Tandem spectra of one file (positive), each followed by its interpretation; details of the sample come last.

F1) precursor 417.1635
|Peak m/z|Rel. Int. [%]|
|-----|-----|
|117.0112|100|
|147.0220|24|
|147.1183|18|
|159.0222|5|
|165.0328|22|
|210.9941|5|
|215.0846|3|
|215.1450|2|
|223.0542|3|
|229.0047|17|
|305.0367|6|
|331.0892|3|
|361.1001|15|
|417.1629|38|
[M+H]+ of C19H30O6P2; a weak lead is CC(C)(C)c1ccc(OP2OCC3(COP(O)OC3)CO2)c(C(C)(C)C)c1 or something close to it. Eluted at 4018 s.
Fragment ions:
147.0220 C5H8O3P+
147.1183 C11H15+
159.0222 C6H8O3P+
210.9941 C5H9O5P2+
229.0047 C5H11O6P2+ loss of C14H20
305.0367 C11H15O6P2+ loss of C8H16
361.1001 C15H23O6P2+ loss of C4H8
417.1629 C19H31O6P2+ (precursor)
Possible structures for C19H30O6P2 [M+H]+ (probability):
CC(C)(C)c1ccc(OP2OCC3(COP(O)OC3)CO2)c(C(C)(C)C)c1 0.35
CC(C)(C)c1cccc(C(C)(C)C)c1OP1OCC2(COP(O)OC2)CO1 (in silico) 0.03
other 0.62

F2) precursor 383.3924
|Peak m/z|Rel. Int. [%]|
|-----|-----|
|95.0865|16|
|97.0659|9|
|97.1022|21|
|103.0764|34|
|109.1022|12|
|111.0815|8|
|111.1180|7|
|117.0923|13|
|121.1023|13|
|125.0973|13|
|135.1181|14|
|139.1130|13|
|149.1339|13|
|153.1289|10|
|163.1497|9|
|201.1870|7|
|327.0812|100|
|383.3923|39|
C25H51O2+; most likely C25H50O2 as [M+H]+. No structure assigned. Likely class: Fatty Acyls. Eluted at 4021 s.
Fragment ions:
95.0865 C7H11+
97.0659 C6H9O+
97.1022 C7H13+
103.0764 C5H11O2+
109.1022 C8H13+
111.0815 C7H11O+
111.1180 C8H15+
117.0923 C6H13O2+
121.1023 C9H13+
125.0973 C8H13O+
135.1181 C10H15+
139.1130 C9H15O+
149.1339 C11H17+
153.1289 C10H17O+
163.1497 C12H19+
201.1870 C12H25O2+ loss of C13H26
383.3923 C25H51O2+ (precursor)
Possible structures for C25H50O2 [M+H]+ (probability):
Methyl tetracosanoate, CCCCCCCCCCCCCCCCCCCCCCCC(=O)OC 0.38
other 0.62

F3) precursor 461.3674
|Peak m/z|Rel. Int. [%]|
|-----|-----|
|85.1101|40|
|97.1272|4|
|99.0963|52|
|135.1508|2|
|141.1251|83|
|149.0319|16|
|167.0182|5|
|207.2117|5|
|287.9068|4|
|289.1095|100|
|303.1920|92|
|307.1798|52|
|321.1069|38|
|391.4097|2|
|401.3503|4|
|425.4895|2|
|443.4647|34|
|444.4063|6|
Best ion formula, uncertain: C29H49O4+. This scan alone may not settle the call. Some main peaks are unassigned, so the spectrum may be mixed. Eluted at 3996 s.

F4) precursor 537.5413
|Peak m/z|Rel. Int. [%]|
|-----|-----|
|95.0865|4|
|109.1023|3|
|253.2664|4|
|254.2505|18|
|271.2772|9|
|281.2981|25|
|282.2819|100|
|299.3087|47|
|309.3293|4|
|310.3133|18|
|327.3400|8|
C34H69N2O2+; most likely C34H68N2O2 as [M+H]+. No structure assigned. Eluted at 4027 s.
Fragment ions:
95.0865 C7H11+
253.2664 C16H33N2+
254.2505 C16H32NO+
271.2772 C16H35N2O+
281.2981 C18H37N2+
282.2819 C18H36NO+
299.3087 C18H39N2O+
309.3293 C20H41N2+
310.3133 C20H40NO+
327.3400 C20H43N2O+
Possible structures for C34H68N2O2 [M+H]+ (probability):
N-[2-(hexadecanoylamino)ethyl]hexadecanamide, CCCCCCCCCCCCCCCC(=O)NCCNC(=O)CCCCCCCCCCCCCCC 0.30
CCCCCCCCCCCCCCCCCC(=O)NCCNC(=O)CCCCCCCCCCCCC (in silico) 0.04
other 0.66

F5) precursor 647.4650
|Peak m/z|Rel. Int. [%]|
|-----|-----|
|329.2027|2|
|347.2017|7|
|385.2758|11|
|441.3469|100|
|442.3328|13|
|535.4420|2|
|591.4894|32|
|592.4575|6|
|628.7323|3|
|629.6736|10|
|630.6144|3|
Composition C42H64O3P+; not identified further. This scan alone may not settle the call. Eluted at 4008 s.

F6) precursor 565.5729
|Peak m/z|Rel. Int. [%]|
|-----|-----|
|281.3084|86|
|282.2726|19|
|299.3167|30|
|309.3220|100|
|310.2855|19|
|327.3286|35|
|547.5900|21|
Best ion formula, uncertain: C36H73N2O2+. This scan alone may not settle the call. Eluted at 4016 s.

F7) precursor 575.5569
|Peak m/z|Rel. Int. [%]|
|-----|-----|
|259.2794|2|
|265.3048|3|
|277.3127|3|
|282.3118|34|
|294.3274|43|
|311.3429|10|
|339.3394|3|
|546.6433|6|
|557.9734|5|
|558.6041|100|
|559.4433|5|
Composition C37H71N2O2+; not identified further. This scan alone may not settle the call. Some main peaks are unassigned, so the spectrum may be mixed. Eluted at 4018 s.

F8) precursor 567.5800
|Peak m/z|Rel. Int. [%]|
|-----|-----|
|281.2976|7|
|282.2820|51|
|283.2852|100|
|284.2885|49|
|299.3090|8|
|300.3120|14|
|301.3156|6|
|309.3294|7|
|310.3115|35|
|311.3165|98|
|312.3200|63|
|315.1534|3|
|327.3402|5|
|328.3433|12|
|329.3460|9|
Composition C36H73N2O2+; not identified further. The selected precursor is its M+2 isotope peak. Eluted at 4028 s.

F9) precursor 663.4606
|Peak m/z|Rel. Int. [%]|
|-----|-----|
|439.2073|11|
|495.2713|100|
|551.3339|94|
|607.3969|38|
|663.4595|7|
[M+H]+ of C42H63O4P, probably Tris(2,4-di-tert-butylphenyl)phosphate, CC(C)(C)c1ccc(OP(=O)(Oc2ccc(C(C)(C)C)cc2C(C)(C)C)Oc2ccc(C(C)(C)C)cc2C(C)(C)C)c(C(C)(C)C)c1. Eluted at 4020 s.
Fragment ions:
439.2073 C26H32O4P+
495.2713 C30H40O4P+ loss of C12H24
551.3339 C34H48O4P+ loss of C8H16
607.3969 C38H56O4P+ loss of C4H8
663.4595 C42H64O4P+ (precursor)
Possible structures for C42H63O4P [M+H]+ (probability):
Tris(2,4-di-tert-butylphenyl)phosphate, CC(C)(C)c1ccc(OP(=O)(Oc2ccc(C(C)(C)C)cc2C(C)(C)C)Oc2ccc(C(C)(C)C)cc2C(C)(C)C)c(C(C)(C)C)c1 0.80
tris(3,5-ditert-butylphenyl) phosphate, CC(C)(C)c1cc(OP(=O)(Oc2cc(C(C)(C)C)cc(C(C)(C)C)c2)Oc2cc(C(C)(C)C)cc(C(C)(C)C)c2)cc(C(C)(C)C)c1 0.04
other 0.16

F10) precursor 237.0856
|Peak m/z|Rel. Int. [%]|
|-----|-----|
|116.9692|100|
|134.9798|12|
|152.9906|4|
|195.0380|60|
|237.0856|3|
Likely calcium adduct ion: CaC8H21O3S+. Eluted at 3988 s.

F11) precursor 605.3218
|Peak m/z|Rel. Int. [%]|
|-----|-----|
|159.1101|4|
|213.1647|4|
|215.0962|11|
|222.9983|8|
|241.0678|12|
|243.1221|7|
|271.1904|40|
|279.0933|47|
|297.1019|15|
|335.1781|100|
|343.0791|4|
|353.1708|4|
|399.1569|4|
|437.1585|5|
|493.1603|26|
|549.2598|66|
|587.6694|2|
[M+H]+ of C33H50O6P2, probably Bis (2,4-di-tert-butylphenyl) pentaerythritol diphosphite, CC(C)(C)c1ccc(OP2OCC3(CO2)COP(Oc2ccc(C(C)(C)C)cc2C(C)(C)C)OC3)c(C(C)(C)C)c1. This scan alone may not settle the call. Eluted at 4045 s.
Fragment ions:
279.0933 C11H21O4P2+
549.2598 C29H43O6P2+ loss of C4H8
Possible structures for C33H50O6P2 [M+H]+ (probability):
Bis (2,4-di-tert-butylphenyl) pentaerythritol diphosphite, CC(C)(C)c1ccc(OP2OCC3(CO2)COP(Oc2ccc(C(C)(C)C)cc2C(C)(C)C)OC3)c(C(C)(C)C)c1 0.73
other 0.27

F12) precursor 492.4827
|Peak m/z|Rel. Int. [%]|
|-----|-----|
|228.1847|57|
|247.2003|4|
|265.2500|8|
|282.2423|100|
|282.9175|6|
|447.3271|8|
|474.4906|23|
Composition C32H62NO2+; not identified further. This scan alone may not settle the call. Eluted at 4017 s.

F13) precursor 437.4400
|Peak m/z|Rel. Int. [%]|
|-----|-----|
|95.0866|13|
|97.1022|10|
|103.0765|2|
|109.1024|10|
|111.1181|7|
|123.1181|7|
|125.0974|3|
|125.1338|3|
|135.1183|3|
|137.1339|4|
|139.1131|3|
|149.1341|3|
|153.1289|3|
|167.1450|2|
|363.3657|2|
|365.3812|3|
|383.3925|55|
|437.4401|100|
Low-mass fragments fit 137.1339 C10H17+, 123.1181 C9H15+, 111.1181 C8H15+, 109.1024 C8H13+, 97.1022 C7H13+, 95.0866 C7H11+. Formula candidates: C29H57O2+ (97% of fragment height). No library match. Eluted at 4019 s.

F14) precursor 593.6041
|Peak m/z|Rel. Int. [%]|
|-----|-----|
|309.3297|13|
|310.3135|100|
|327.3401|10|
Likely CCCCCCCCCCCCCCCCCC(=O)NCCNC(=O)CCCCCCCCCCCCCCCCC or a close isomer (C38H76N2O2, [M+H]+). Likely class: Fatty Acyls. Eluted at 3983 s.
Fragment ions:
309.3297 C20H41N2+
310.3135 C20H40NO+
327.3401 C20H43N2O+
Possible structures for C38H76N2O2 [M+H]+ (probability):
CCCCCCCCCCCCCCCCCC(=O)NCCNC(=O)CCCCCCCCCCCCCCCCC 0.75
other 0.25

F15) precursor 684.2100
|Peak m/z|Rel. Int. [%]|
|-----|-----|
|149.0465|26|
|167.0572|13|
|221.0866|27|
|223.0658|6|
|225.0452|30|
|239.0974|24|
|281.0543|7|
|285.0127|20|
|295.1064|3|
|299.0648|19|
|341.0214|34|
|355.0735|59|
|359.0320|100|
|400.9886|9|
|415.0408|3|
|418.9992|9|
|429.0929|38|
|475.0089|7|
Reads as siloxane background ion. Eluted at 4045 s.

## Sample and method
Sample origin: Mus musculus
Instrument: LTQ Orbitrap Velos
Preparation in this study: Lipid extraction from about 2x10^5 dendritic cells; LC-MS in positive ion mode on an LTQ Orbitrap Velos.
Run details: method: lipidomics, positive mode, LTQ Orbitrap Velos; treatment: untreated; time: 0 h; material: dendritic cells
Dataset: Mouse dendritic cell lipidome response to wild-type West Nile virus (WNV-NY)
